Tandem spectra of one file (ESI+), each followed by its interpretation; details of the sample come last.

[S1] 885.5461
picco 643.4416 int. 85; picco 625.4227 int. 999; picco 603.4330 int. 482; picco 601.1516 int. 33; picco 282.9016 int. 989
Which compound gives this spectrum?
Ion formula probably C45H83NaO13P+. This scan alone may not settle the call. Retention time: 1037 s.

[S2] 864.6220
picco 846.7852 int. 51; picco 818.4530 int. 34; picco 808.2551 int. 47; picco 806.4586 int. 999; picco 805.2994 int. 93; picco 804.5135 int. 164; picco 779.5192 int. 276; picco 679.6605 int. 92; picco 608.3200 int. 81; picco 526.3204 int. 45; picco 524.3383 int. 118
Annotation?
Ion formula probably C46H90NO11S+. This scan alone may not settle the call. Much of the strong signal is not assigned to this ion. Retention time: 1046 s.

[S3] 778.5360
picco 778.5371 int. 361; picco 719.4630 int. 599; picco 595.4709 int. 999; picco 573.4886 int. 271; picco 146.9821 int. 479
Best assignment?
Ion formula probably C42H78NNaO8P+. Confidence 0.51. Retention time: 1052 s.
Assigned peaks: 146.9821 C2H5NaO4P+; 573.4886 C37H65O4+; 719.4630 C39H69NaO8P+ (loss of C3H9N); 778.5371 precursor

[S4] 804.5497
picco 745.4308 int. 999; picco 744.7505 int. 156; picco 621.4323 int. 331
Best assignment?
Ion formula probably C44H80NNaO8P+. Much of the strong signal is not assigned to this ion. Retention time: 1057 s.

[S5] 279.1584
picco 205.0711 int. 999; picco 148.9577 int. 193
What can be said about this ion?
The ion is C16H23O4+. This scan alone may not settle the call. Much of the strong signal is not assigned to this ion. Retention time: 1061 s.

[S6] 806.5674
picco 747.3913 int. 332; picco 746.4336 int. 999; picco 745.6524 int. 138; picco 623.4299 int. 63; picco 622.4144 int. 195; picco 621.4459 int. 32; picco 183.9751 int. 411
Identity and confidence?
Ion formula probably C46H81NO8P+. This scan alone may not settle the call. Much of the strong signal is not assigned to this ion. Retention time: 1063 s.

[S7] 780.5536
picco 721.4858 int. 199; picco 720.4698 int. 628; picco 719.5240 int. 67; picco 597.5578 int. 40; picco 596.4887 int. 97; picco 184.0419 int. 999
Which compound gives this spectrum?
Ion formula probably C44H79NO8P+. Retention time: 1063 s.

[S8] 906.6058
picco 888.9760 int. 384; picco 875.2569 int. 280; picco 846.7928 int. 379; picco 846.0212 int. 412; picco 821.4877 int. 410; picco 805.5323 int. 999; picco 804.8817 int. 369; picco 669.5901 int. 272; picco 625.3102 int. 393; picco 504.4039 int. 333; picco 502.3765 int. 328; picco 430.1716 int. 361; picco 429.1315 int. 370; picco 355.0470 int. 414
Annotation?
Ion formula probably C47H89NO13P+. Another ion of the same compound would help confirm this. Retention time: 1064 s.

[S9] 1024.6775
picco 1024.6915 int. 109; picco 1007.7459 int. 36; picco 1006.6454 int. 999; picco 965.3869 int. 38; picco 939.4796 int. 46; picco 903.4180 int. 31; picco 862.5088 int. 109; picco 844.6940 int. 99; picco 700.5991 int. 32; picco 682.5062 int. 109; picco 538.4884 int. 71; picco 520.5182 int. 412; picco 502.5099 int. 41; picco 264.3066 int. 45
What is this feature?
Ion formula probably C52H98NO18+. This scan alone may not settle the call. Confidence 0.75. Retention time: 1069 s.
Assigned peaks: 1006.6454 C52H94O18+•

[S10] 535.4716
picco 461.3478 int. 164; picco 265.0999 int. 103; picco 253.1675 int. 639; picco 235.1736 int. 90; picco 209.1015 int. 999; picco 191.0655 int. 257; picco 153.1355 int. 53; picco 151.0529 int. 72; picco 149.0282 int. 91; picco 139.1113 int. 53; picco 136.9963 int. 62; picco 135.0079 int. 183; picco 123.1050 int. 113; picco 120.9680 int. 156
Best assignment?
The ion is C34H63O4+. This scan alone may not settle the call. Much of the strong signal is not assigned to this ion. Retention time: 1083 s.

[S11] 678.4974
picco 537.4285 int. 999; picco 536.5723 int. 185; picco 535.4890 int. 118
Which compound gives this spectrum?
Reads as inorganic or metal-containing ion. This scan alone may not settle the call. Confidence 0.77. Retention time: 1086 s.

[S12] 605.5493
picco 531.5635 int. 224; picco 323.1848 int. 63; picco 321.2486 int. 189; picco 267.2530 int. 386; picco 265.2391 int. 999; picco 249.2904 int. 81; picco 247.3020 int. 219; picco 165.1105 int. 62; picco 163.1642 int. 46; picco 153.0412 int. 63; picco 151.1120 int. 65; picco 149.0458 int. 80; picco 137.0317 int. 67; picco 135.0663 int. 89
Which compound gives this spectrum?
The ion is C39H73O4+. This scan alone may not settle the call. Much of the strong signal is not assigned to this ion. Retention time: 1115 s.

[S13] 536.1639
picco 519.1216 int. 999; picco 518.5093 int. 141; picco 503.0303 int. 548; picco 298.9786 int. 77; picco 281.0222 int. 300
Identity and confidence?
Reads as siloxane background ion. This scan alone may not settle the call. Confidence 0.93. Retention time: 1116 s.

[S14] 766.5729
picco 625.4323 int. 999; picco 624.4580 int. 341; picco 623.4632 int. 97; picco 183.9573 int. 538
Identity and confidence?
Ion formula probably C44H81NO7P+. Much of the strong signal is not assigned to this ion. Retention time: 1126 s.

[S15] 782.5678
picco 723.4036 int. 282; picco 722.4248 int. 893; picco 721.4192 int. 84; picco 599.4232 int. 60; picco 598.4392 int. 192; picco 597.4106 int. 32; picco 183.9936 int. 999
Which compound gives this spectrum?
Ion formula probably C44H81NO8P+. Retention time: 1156 s.

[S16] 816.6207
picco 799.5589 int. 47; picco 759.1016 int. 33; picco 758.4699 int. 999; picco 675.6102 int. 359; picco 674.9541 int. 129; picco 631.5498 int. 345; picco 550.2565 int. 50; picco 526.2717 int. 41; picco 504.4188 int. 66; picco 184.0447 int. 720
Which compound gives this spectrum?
Ion formula probably C44H87N3O8P+. Another ion of the same compound would help confirm this. Retention time: 1157 s.

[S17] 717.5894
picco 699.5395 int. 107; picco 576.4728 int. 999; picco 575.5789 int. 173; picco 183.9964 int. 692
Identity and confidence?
Ion formula probably C40H82N2O6P+. Retention time: 1162 s.

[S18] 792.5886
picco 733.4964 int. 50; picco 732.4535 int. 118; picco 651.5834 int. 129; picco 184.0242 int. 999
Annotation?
Ion formula probably C46H83NO7P+. Retention time: 1171 s.

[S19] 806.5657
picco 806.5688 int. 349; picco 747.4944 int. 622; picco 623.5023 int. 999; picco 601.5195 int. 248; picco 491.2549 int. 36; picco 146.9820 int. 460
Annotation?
Likely the lipid PC 36:3 (C44H82NO8P, [M+Na]+). Confidence 0.82. Retention time: 1174 s.
Assigned peaks: 146.9820 C2H5NaO4P+; 601.5195 C39H69O4+; 747.4944 C41H73NaO8P+ (loss of C3H9N); 806.5688 precursor

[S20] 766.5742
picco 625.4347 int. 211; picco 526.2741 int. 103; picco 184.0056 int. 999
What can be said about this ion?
Ion formula probably C44H81NO7P+. Retention time: 1180 s.

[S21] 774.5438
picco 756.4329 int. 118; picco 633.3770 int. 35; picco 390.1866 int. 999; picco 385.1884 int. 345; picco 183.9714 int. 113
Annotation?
The ion is C45H77NO7P+. This scan alone may not settle the call. Retention time: 1190 s.

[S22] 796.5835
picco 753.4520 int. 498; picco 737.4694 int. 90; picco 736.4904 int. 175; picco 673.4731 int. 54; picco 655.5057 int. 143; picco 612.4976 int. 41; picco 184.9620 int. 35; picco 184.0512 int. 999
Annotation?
Ion formula probably C45H83NO8P+. Class: Glycerophospholipids. This scan alone may not settle the call. Confidence 0.81. Retention time: 1195 s.
Assigned peaks: 184.0512 C12H8O2+•; 655.5057 C38H72O6P+

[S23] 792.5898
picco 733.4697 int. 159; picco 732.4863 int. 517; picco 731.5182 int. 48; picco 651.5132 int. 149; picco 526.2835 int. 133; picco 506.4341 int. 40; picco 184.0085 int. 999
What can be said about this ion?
Ion formula probably C46H83NO7P+. This scan alone may not settle the call. Retention time: 1196 s.

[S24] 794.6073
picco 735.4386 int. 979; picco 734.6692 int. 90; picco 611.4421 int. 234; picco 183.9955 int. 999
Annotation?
Ion formula probably C46H85NO7P+. This scan alone may not settle the call. Confidence 0.85. Retention time: 1202 s.
Assigned peaks: 611.4421 C35H64O6P+

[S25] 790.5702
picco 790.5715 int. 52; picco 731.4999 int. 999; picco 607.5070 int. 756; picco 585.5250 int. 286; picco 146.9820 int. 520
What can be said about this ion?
Likely formula C44H82NO7P ([M+Na]+, ion C44H82NNaO7P+). Confidence 0.75. Retention time: 1203 s.
Assigned peaks: 146.9820 C2H5NaO4P+; 585.5250 C39H69O3+; 731.4999 C41H73NaO7P+ (loss of C3H9N); 790.5715 precursor

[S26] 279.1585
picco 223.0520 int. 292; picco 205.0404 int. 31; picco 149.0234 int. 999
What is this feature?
Tentatively Dibutyl phthalate, CCCCOC(=O)c1ccccc1C(=O)OCCCC or a related isomer (C16H22O4, [M+H]+). Confidence 0.60. Retention time: 1205 s.
Assigned peaks: 149.0234 C8H5O3+
Possible structures for C16H22O4 [M+H]+ (probability): 0.60 Dibutyl phthalate, CCCCOC(=O)c1ccccc1C(=O)OCCCC; 0.09 Diisobutyl phthalate, CC(C)COC(=O)c1ccccc1C(=O)OCC(C)C; 0.04 Octyl hydrogen phthalate, CCCCCCCCOC(=O)c1ccccc1C(=O)O; 0.27 something else

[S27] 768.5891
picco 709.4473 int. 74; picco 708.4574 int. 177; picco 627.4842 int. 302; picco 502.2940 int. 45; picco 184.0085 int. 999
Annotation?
Ion formula probably C44H83NO7P+. This scan alone may not settle the call. Retention time: 1215 s.

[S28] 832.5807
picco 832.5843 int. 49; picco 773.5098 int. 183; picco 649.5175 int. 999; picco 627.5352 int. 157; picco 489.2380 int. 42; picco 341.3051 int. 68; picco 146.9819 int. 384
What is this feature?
Tentatively the lipid PC 38:4 (C46H84NO8P, [M+Na]+). Confidence 0.50. Retention time: 1245 s.
Assigned peaks: 146.9819 C2H5NaO4P+; 341.3051 C21H41O3+; 489.2380 C25H39NaO6P+; 627.5352 C41H71O4+; 773.5098 C43H75NaO8P+ (loss of C3H9N); 832.5843 precursor

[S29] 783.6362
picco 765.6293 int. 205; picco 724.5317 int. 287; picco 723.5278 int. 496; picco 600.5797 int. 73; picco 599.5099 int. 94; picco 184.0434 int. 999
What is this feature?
Likely formula C45H87N2O6P ([M+H]+, ion C45H88N2O6P+). This scan alone may not settle the call. Confidence 0.83. Retention time: 1247 s.
Assigned peaks: 765.6293 C45H86N2O5P+ (loss of H2O)

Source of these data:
Organism or sample type: Homo sapiens
Mass spectrometer: LTQ Velos ETD
Study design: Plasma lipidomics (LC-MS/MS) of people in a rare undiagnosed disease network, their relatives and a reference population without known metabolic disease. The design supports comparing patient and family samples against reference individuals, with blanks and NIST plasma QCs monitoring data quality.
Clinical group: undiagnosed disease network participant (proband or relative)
Method: LC-MS/MS lipidomics positive mode
Material: blood plasma
Title: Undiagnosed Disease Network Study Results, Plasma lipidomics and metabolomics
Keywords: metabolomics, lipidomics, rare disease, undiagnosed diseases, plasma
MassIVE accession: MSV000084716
